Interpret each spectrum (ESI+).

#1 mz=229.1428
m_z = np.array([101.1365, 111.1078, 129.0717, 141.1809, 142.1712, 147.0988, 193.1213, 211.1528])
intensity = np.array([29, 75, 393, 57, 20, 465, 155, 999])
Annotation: Best ion formula, uncertain: C12H21O4+. This scan alone may not settle the call. Much of the strong signal is not assigned to this ion. It comes off at 461 s.

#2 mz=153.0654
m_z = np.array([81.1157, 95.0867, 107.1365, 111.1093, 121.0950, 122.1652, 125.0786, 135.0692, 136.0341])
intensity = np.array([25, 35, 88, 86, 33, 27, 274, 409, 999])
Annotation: Best ion formula, uncertain: C7H9N2O2+. Much of the strong signal is not assigned to this ion. It comes off at 457 s.

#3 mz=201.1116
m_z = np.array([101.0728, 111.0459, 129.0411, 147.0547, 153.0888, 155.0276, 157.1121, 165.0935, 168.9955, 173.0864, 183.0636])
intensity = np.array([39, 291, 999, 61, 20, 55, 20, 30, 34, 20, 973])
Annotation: Best ion formula, uncertain: C10H17O4+. This scan alone may not settle the call. Much of the strong signal is not assigned to this ion. It comes off at 461 s.

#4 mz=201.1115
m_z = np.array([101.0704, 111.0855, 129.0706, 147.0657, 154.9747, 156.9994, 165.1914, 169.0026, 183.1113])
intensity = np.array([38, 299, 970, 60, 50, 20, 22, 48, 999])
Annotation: Best ion formula, uncertain: C10H17O4+. This scan alone may not settle the call. Much of the strong signal is not assigned to this ion. It comes off at 458 s.

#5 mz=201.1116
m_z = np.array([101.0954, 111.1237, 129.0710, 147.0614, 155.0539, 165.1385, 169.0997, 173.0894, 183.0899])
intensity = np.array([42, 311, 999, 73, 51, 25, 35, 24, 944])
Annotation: Best ion formula, uncertain: C10H17O4+. This scan alone may not settle the call. Much of the strong signal is not assigned to this ion. It comes off at 457 s.

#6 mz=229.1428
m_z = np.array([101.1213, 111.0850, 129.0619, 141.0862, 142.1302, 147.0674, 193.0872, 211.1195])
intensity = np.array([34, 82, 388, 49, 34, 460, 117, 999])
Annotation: Best ion formula, uncertain: C12H21O4+. This scan alone may not settle the call. Much of the strong signal is not assigned to this ion. It comes off at 459 s.

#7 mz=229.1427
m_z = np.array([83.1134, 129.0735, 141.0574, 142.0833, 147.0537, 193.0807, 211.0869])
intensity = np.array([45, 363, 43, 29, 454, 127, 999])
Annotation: Composition C12H21O4+; not identified further. This scan alone may not settle the call. Much of the strong signal is not assigned to this ion. It comes off at 458 s.

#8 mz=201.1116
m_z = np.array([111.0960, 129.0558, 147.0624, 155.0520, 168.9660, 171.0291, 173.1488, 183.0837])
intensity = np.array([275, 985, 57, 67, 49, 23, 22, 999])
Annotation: Best ion formula, uncertain: C10H17O4+. This scan alone may not settle the call. Much of the strong signal is not assigned to this ion. It comes off at 460 s.

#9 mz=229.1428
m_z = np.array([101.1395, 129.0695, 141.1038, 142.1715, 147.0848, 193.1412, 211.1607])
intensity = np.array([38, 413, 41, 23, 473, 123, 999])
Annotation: Best ion formula, uncertain: C12H21O4+. This scan alone may not settle the call. Much of the strong signal is not assigned to this ion. It comes off at 460 s.

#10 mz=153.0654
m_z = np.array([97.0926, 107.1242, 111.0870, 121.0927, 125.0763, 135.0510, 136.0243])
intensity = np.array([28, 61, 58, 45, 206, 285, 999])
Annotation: Best ion formula, uncertain: C7H9N2O2+. This scan alone may not settle the call. Much of the strong signal is not assigned to this ion. It comes off at 460 s.

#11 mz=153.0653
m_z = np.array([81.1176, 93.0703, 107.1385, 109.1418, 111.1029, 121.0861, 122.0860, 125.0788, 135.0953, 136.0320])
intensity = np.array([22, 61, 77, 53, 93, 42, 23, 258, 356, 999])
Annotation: Best ion formula, uncertain: C7H9N2O2+. Much of the strong signal is not assigned to this ion. It comes off at 458 s.

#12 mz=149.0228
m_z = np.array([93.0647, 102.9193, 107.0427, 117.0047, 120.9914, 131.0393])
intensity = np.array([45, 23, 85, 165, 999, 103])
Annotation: Best ion formula, uncertain: C8H5O3+. This scan alone may not settle the call. It comes off at 457 s.

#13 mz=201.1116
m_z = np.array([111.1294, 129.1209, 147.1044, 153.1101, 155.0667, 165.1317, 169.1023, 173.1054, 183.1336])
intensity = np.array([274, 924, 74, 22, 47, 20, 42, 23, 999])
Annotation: Best ion formula, uncertain: C10H17O4+. This scan alone may not settle the call. Much of the strong signal is not assigned to this ion. It comes off at 459 s.

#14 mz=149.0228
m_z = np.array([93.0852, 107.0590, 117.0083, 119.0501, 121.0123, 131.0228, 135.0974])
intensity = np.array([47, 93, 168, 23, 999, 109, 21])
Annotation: Best ion formula, uncertain: C8H5O3+. This scan alone may not settle the call. Much of the strong signal is not assigned to this ion. It comes off at 461 s.

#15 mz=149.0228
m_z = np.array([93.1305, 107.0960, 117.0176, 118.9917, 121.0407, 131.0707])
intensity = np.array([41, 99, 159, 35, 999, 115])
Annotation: Best ion formula, uncertain: C8H5O3+. This scan alone may not settle the call. Much of the strong signal is not assigned to this ion. It comes off at 458 s.

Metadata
Source: Homo sapiens
Acquired on: LTQ Orbitrap Velos (Thermo Scientific)
Preparation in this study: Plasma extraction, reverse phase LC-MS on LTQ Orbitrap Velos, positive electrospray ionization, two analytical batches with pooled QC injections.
Material: maternal plasma
Title: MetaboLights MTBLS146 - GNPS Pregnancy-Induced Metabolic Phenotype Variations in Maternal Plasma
